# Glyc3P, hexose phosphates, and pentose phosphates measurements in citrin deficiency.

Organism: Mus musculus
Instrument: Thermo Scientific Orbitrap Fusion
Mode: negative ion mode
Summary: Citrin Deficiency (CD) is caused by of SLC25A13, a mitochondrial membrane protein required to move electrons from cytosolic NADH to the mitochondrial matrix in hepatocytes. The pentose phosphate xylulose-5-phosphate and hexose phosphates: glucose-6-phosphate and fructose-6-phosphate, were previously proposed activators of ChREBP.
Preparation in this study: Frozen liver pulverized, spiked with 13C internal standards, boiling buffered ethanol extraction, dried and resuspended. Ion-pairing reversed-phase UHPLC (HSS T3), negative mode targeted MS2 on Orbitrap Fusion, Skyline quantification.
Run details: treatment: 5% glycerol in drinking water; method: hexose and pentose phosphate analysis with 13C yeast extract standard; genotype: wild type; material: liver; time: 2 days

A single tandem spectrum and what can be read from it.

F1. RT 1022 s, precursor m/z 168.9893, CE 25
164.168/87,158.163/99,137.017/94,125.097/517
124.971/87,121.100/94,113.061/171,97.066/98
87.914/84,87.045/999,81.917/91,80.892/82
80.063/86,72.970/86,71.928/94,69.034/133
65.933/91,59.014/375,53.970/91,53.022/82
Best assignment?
Unknown.
